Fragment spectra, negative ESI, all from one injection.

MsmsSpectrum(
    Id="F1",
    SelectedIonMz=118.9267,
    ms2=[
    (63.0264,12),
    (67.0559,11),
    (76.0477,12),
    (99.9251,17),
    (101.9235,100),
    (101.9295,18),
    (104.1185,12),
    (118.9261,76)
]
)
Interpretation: Reads as inorganic or metal-containing ion. A better scan would help confirm this. Estimated probability 0.78. Elutes at 512 s. Energy setting: 35.

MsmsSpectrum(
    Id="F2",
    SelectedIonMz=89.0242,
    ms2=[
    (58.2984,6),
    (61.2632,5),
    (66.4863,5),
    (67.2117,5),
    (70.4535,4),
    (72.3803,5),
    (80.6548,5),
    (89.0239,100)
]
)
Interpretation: Composition C3H5O3-; not identified further. A better scan would help confirm this. Elutes at 512 s. Energy setting: 35.

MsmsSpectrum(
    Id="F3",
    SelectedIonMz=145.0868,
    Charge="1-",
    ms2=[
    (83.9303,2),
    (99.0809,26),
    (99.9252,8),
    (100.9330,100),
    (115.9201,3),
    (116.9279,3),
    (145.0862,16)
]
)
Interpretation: Mass differences fit CH2O2 to 99.0809. Elutes at 513 s. Energy setting: 35.

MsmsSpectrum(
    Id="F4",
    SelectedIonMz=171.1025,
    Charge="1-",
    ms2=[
    (96.9925,8),
    (102.9561,10),
    (117.1430,4),
    (126.8804,6),
    (127.0757,100,"C7H11O2- (loss of C2H4O)"),
    (134.8477,4),
    (171.1019,58,"C9H15O3- precursor")
]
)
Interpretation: Composition C9H15O3-; not identified further. A better scan would help confirm this. Estimated probability 0.92. Elutes at 513 s. Energy setting: 35.

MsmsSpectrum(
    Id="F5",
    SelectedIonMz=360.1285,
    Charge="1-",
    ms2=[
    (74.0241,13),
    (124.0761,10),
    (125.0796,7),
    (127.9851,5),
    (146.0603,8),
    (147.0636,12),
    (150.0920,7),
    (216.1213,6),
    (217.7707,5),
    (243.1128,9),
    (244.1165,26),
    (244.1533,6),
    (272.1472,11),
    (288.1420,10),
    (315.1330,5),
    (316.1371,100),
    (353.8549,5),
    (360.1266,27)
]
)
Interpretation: Ion formula probably C18H19N2O6-. What was isolated is the M+1 isotope of that ion. Elutes at 515 s. Energy setting: 35.

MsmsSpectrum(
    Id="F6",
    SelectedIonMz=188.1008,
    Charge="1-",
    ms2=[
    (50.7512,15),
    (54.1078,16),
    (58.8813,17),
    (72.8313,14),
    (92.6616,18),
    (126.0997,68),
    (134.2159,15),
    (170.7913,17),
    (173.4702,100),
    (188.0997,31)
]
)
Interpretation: Ion formula probably C9H15O4-. What was isolated is the M+1 isotope of that ion. Elutes at 515 s. Energy setting: 35.

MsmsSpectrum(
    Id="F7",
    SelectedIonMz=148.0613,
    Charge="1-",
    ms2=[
    (66.6963,22),
    (70.0292,66,"C3H4NO- (loss of C2H6O3)"),
    (87.6141,21),
    (115.4294,26),
    (120.0658,100,"C4H10NO3- (loss of CO)"),
    (130.2608,21)
]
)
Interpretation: Ion formula probably C5H10NO4-. Estimated probability 0.64. Elutes at 515 s. Energy setting: 35.
Candidates for C5H11NO4 [M-H]-, with the chance of each: N-[1,3-dihydroxy-2-(hydroxymethyl)propan-2-yl]formamide, O=CNC(CO)(CO)CO 0.19; N-(2,3,4-trihydroxybutyl)formamide, O=CNCC(O)C(O)CO 0.04; something else 0.77

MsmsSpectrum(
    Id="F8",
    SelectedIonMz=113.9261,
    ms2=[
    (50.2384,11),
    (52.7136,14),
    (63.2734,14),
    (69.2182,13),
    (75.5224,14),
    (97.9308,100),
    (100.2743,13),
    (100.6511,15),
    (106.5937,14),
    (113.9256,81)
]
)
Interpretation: Reads as inorganic or metal-containing ion. A better scan would help confirm this. Estimated probability 0.78. Elutes at 516 s. Energy setting: 35.

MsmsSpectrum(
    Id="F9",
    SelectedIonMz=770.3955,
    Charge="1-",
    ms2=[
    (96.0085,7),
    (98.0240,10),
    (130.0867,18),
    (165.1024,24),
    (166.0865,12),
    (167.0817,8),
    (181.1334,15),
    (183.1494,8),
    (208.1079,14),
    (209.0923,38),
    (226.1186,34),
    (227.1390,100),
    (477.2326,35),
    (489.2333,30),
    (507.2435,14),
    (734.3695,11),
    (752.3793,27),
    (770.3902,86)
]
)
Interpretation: Mass differences fit H2O to 752.3793, 2 H2O to 734.3695. Elutes at 517 s. Energy setting: 35.

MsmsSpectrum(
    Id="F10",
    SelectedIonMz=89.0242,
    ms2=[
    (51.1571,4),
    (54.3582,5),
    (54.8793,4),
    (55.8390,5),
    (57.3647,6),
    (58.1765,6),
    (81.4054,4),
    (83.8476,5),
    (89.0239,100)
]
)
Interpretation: Composition C3H5O3-; not identified further. A better scan would help confirm this. Elutes at 518 s. Energy setting: 35.

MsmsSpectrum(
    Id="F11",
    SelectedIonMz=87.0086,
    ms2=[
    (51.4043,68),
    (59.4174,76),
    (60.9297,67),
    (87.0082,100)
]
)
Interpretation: Composition C3H3O3-; not identified further. May be an in-source fragment. Some main peaks are unassigned, so the spectrum may be mixed. Elutes at 519 s. Energy setting: 35.

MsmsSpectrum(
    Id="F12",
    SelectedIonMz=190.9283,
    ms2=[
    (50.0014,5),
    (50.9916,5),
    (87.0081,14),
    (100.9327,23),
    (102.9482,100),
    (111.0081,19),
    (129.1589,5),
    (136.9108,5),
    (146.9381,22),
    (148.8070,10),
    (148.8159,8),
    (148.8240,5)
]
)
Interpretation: Reads as inorganic or metal-containing ion. Estimated probability 0.80. Elutes at 519 s. Energy setting: 35.

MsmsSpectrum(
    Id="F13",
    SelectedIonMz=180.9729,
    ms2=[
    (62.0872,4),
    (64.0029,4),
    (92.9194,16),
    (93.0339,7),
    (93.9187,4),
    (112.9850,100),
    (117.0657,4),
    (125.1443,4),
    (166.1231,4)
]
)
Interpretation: Reads as inorganic or metal-containing ion. A better scan would help confirm this. Estimated probability 0.78. The spectrum may be mixed. Elutes at 520 s. Energy setting: 35.

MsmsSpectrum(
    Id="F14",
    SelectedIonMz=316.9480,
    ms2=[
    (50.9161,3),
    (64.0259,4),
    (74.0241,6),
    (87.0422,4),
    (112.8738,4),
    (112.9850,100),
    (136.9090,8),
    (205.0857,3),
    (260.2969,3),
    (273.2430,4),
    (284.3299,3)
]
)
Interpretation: Reads as inorganic or metal-containing ion. A better scan would help confirm this. Estimated probability 0.78. Elutes at 520 s. Energy setting: 35.

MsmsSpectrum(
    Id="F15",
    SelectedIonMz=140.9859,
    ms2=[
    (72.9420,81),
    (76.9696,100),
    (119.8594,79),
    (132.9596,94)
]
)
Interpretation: Reads as inorganic or metal-containing ion. Estimated probability 0.65. Elutes at 521 s. Energy setting: 35.

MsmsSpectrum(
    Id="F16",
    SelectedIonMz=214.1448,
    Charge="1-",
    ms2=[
    (63.9583,3),
    (70.9342,4),
    (93.9086,7),
    (98.9385,9),
    (134.0063,5),
    (153.1277,48,"C10H17O- (loss of CH3NO2)"),
    (171.0400,3),
    (177.9019,12),
    (184.9989,4),
    (196.1335,7,"C11H18NO2- (loss of H2O)"),
    (197.1174,31,"C11H17O3- (loss of NH3)"),
    (214.1439,100,"C11H20NO3- precursor")
]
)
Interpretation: Ion formula probably C11H20NO3-. A better scan would help confirm this. Estimated probability 0.72. Elutes at 521 s. Energy setting: 35.

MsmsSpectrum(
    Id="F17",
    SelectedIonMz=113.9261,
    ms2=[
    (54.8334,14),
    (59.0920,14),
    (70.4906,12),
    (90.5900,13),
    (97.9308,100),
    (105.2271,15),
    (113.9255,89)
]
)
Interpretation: Reads as inorganic or metal-containing ion. A better scan would help confirm this. Estimated probability 0.77. Elutes at 522 s. Energy setting: 35.

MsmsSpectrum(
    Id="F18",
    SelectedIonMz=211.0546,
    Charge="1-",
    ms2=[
    (106.3629,10),
    (140.0533,57,"C7H10NS- (loss of C2HNO2)"),
    (154.1634,12),
    (168.3270,13),
    (173.4646,44),
    (184.0430,100,"C8H10NO2S- (loss of HCN)")
]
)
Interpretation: Ion formula probably C9H11N2O2S-. Estimated probability 0.51. Elutes at 523 s. Energy setting: 35.

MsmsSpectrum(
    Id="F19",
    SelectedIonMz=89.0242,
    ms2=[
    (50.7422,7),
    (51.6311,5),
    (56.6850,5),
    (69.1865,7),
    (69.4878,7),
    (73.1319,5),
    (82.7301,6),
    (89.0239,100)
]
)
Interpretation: Composition C3H5O3-; not identified further. A better scan would help confirm this. Elutes at 523 s. Energy setting: 35.

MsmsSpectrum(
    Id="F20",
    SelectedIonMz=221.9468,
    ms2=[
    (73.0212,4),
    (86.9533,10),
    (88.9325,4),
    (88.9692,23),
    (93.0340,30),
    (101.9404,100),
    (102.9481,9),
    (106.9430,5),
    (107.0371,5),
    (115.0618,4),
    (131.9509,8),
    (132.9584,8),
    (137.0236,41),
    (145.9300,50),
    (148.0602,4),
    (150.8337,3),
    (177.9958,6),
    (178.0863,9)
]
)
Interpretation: Probably not a sample metabolite as such: iron adduct ion, FeC4H6O7-. Estimated probability 0.80. Elutes at 523 s. Energy setting: 35.

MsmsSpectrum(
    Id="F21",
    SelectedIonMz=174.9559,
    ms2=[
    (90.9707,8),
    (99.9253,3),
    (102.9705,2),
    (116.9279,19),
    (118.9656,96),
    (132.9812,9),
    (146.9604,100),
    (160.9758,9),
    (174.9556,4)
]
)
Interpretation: Probably not a sample metabolite as such: calcium adduct ion, CaC3H3O6-. Estimated probability 0.89. Elutes at 524 s. Energy setting: 35.

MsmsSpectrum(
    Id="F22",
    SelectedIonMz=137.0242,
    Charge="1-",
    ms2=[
    (93.0340,100,"C6H5O- (loss of CO2)"),
    (99.9251,2),
    (137.0237,17,"C7H5O3- precursor")
]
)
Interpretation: C7H5O3-; most likely C7H6O3 as [M-H]-. No structure assigned. Likely class: Benzene and substituted derivatives. Estimated probability 0.97. Elutes at 525 s. Energy setting: 35.
Candidates for C7H6O3 [M-H]-, with the chance of each: Salicylic acid, O=C(O)c1ccccc1O 0.30; 4-Hydroxybenzoic acid, O=C(O)c1ccc(O)cc1 0.07; 3,4-Dihydroxybenzaldehyde, O=Cc1ccc(O)c(O)c1 0.04; something else 0.59

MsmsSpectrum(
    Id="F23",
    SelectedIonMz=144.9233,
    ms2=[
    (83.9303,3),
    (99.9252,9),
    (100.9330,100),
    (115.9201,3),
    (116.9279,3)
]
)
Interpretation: Reads as inorganic or metal-containing ion. Estimated probability 0.80. Elutes at 526 s. Energy setting: 35.

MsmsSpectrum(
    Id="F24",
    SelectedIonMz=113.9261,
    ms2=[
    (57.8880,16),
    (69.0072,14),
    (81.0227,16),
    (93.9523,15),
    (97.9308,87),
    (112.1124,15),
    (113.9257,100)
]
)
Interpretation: Reads as inorganic or metal-containing ion. A better scan would help confirm this. Estimated probability 0.77. Elutes at 527 s. Energy setting: 35.

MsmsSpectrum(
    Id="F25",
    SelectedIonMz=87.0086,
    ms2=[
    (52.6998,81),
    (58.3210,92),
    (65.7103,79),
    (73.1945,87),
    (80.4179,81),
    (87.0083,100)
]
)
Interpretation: Composition C3H3O3-; not identified further. May be an in-source fragment. Some main peaks are unassigned, so the spectrum may be mixed. Elutes at 527 s. Energy setting: 35.

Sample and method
Organism or sample type: Homo sapiens
Instrument: Thermo Fusion Tribrid Orbitrap
Treatment: after FMT-AID
Material: colon biopsy
Clinical group: ulcerative colitis
Sample: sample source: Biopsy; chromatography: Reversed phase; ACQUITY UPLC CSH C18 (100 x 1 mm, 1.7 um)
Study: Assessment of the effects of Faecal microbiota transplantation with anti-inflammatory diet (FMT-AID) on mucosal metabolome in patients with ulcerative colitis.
